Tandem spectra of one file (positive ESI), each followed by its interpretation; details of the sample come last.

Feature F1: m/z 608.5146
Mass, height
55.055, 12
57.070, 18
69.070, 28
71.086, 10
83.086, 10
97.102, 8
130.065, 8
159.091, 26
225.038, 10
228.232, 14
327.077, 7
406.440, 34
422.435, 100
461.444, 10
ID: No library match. Ranked ion formulas (unconfirmed): C39H66N3O2+, score 0.45. By mass alone: 130.065 C9H8N+, 97.102 C7H13+, 83.086 C6H11+, 71.086 C5H11+, 69.070 C5H9+. RT 7.5 min.

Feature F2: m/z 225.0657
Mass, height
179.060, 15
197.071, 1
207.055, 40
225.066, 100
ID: [M+H]+ of C13H8N2O2, probably phenazine-1-carboxylic acid, O=C(O)c1cccc2nc3ccccc3nc12. Likely class: Diazanaphthalenes. Confidence 0.90. RT 7.5 min.
Chance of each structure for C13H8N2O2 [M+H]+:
- phenazine-1-carboxylic acid, O=C(O)c1cccc2nc3ccccc3nc12 90%
- not listed 10%
Peak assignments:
- 179.060: C12H7N2+
- 207.055: C13H7N2O+
- 225.066: precursor

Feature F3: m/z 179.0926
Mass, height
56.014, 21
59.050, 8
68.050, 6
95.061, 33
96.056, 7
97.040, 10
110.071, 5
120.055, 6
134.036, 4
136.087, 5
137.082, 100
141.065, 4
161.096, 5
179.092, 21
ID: C8H11N4O+; most likely C8H10N4O as [M+H]+. No structure assigned. Confidence 0.89. RT 7.5 min.
Peak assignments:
- 56.014: C2H2NO+
- 59.050: C3H7O+
- 68.050: C4H6N+
- 95.061: C5H7N2+
- 96.056: C4H6N3+
- 97.040: C4H5N2O+
- 110.071: C5H8N3+
- 120.055: C6H6N3+
- 136.087: C7H10N3+
- 137.082: C6H9N4+
- 179.092: precursor

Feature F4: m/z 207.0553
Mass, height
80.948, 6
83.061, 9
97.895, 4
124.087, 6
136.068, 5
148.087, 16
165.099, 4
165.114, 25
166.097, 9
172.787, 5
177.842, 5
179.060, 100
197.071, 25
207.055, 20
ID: [M+H-H2O]+ of C13H8N2O2, probably phenazine-1-carboxylic acid, O=C(O)c1cccc2nc3ccccc3nc12. Likely class: Diazanaphthalenes. Confidence 0.87. RT 7.6 min.
Chance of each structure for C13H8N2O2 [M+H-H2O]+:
- phenazine-1-carboxylic acid, O=C(O)c1cccc2nc3ccccc3nc12 87%
- phenazin-1-yl formate, O=COc1cccc2nc3ccccc3nc12 7%
- not listed 6%
Peak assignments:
- 179.060: C12H7N2+
- 207.055: precursor

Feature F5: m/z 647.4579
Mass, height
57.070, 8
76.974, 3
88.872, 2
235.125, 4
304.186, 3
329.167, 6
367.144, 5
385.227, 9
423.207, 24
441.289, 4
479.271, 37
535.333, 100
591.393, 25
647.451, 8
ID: [M+H]+ of C42H63O3P, probably Irgafos 168, CC(C)(C)c1ccc(OP(Oc2ccc(C(C)(C)C)cc2C(C)(C)C)Oc2ccc(C(C)(C)C)cc2C(C)(C)C)c(C(C)(C)C)c1. Likely class: Benzene and substituted derivatives. Confidence 0.80. RT 7.8 min.
Chance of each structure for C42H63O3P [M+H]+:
- Irgafos 168, CC(C)(C)c1ccc(OP(Oc2ccc(C(C)(C)C)cc2C(C)(C)C)Oc2ccc(C(C)(C)C)cc2C(C)(C)C)c(C(C)(C)C)c1 80%
- not listed 20%
Peak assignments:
- 57.070: C4H9+
- 479.271: C30H40O3P+
- 535.333: C34H48O3P+

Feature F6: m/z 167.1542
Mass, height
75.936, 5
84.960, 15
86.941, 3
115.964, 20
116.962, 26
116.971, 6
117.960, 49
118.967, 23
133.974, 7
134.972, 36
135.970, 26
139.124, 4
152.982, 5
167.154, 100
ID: Reads as inorganic or metal-containing ion. Confidence 0.80. RT 8.1 min.

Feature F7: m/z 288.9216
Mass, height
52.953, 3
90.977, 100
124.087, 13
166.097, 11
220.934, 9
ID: Reads as inorganic or metal-containing ion. Confidence 0.80. RT 8.2 min.

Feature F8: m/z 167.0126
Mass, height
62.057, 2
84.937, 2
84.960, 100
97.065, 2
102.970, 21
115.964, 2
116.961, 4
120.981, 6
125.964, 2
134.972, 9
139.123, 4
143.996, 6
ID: Reads as inorganic or metal-containing ion. Confidence 0.80. RT 8.3 min.

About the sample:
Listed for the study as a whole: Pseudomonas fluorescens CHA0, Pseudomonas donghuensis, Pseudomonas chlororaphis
Instrument: Q Exactive HF
Preparation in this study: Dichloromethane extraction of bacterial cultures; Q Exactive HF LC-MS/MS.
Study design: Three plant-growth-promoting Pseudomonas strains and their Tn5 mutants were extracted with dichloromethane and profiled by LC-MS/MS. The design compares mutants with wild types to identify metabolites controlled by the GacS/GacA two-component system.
Extract: dichloromethane
Study: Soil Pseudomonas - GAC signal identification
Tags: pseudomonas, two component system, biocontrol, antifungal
